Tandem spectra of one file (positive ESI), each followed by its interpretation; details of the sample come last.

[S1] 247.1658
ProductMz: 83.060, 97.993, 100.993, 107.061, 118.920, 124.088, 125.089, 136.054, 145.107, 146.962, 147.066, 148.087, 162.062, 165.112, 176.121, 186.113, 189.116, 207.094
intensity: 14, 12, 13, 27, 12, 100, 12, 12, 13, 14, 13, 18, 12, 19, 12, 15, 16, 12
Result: Ion formula probably C12H19N6+. This scan alone may not settle the call. Eluted at 7.7 min.

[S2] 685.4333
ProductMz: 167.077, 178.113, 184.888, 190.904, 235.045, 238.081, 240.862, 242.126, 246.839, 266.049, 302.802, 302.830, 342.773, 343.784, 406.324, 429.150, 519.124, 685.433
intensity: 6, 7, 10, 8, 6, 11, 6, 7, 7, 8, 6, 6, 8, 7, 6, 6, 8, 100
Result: The ion is C42H63NaO4P+. This ion alone may not settle the call. Eluted at 9.7 min.

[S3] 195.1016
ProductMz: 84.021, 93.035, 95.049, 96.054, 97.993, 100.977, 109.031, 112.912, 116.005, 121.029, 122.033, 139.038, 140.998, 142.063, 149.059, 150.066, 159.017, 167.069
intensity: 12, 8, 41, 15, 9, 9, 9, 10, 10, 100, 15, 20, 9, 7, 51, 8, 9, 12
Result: Precursor loses C2H4 to 167.069, C2H6O to 149.059, C4H8 to 139.038. Main product ions: 149.059 C9H9O2+, 121.029 C7H5O2+, 95.049 C6H7O+. Ion C11H15O3+, likely [M+H]+ of C11H14O3; structure open. Eluted at 6.1 min.
Possible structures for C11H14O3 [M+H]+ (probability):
- Butyl paraben, CCCCOC(=O)c1ccc(O)cc1 (11%)
- Isobutyl 4-hydroxybenzoate, CC(C)COC(=O)c1ccc(O)cc1 (10%)
- Ethyl 4-ethoxybenzoate, CCOC(=O)c1ccc(OCC)cc1 (8%)
- something else (71%)

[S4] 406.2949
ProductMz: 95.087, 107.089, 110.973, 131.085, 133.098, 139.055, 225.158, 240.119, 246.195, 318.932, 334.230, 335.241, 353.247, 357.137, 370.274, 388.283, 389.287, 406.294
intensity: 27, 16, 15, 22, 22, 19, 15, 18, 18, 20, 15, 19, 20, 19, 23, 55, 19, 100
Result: Precursor loses H2O to 388.283, 2 H2O to 370.274. Main product ions: 388.283 C24H38NO3+, 370.274 C24H36NO2+, 353.247 C24H33O2+, 131.085 C10H11+. The ion is C24H40NO4+. Much of the strong signal is not assigned to this ion. Eluted at 4.4 min.

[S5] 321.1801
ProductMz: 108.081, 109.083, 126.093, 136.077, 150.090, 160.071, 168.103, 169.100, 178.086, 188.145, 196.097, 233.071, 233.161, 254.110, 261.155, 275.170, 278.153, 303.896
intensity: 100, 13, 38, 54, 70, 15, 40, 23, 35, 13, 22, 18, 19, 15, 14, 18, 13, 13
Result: Assigned ions: 150.090 C9H12NO+, 136.077 C8H10NO+, 108.081 C7H10N+. Ion C17H25N2O4+, likely [M+H]+ of C17H24N2O4; structure open. Eluted at 4.3 min.

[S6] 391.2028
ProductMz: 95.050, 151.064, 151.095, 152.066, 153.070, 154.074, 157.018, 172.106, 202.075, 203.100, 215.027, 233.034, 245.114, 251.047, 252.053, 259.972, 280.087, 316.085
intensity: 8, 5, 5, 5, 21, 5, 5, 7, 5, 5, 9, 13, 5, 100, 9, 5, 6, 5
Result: Likely Isodecyl diphenyl phosphate, CC(C)CCCCCCCOP(=O)(Oc1ccccc1)Oc1ccccc1 or a close isomer (C22H31O4P, [M+H]+). Class: Organic phosphoric acids and derivatives. Eluted at 8.5 min.
Possible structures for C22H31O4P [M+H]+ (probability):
- Isodecyl diphenyl phosphate, CC(C)CCCCCCCOP(=O)(Oc1ccccc1)Oc1ccccc1 (47%)
- 3,7-dimethyloctyl diphenyl phosphate, CC(C)CCCC(C)CCOP(=O)(Oc1ccccc1)Oc1ccccc1 (7%)
- decyl diphenyl phosphate, CCCCCCCCCCOP(=O)(Oc1ccccc1)Oc1ccccc1 (6%)
- diphenyl 2-propylheptyl phosphate, CCCCCC(CCC)COP(=O)(Oc1ccccc1)Oc1ccccc1 (4%)
- 2,3-diethylhexyl diphenyl phosphate, CCCC(CC)C(CC)COP(=O)(Oc1ccccc1)Oc1ccccc1 (3%)
- something else (33%)

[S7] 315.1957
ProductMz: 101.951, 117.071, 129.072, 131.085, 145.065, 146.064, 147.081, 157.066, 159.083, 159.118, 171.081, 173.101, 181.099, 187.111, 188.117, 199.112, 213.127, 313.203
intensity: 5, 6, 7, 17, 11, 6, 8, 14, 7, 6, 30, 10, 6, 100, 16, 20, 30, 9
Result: Fragment formulas: 213.127 C15H17O+, 187.111 C13H15O+, 171.081 C12H11O+. [M+H]+ of C20H26O3; best candidate, uncertain: CC(C)c1ccc2c(c1)C(=O)CC1C(C)(C(=O)O)CCCC21C. Class: Prenol lipids. Eluted at 6.6 min.
Possible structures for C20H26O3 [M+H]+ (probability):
- CC(C)c1ccc2c(c1)C(=O)CC1C(C)(C(=O)O)CCCC21C (62%)
- CC(C)c1ccc2c(c1)C(=O)CC1C(C)(C)CCCC21C(=O)O (6%)
- CC(C)c1ccc2c(c1)C(=O)CC1C(C)(OC=O)CCCC21C (5%)
- CC(C)c1ccc2c(c1)CC(=O)C1C(C)(C(=O)O)CCCC21C (4%)
- CC(C)c1ccc2c(c1)C(=O)CC1(C)C(C(=O)O)CCCC21C (4%)
- something else (19%)

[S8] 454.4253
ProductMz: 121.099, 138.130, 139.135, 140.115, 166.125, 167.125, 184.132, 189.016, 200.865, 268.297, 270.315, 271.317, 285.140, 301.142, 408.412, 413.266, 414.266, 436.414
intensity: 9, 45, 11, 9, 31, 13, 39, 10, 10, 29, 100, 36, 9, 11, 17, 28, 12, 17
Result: Precursor loses H2O to 436.414. Likely 10-(octadecylamino)-10-oxodecanoic acid, CCCCCCCCCCCCCCCCCCNC(=O)CCCCCCCCC(=O)O or a close isomer (C28H55NO3, [M+H]+). Much of the strong signal is not assigned to this ion. Eluted at 9.6 min.

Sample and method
Organisms in the study include: Homo sapiens, Rattus norvegicus
Acquired on: maXis
Preparation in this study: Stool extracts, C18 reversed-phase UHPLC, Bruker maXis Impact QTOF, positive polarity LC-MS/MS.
Material: stool
Method: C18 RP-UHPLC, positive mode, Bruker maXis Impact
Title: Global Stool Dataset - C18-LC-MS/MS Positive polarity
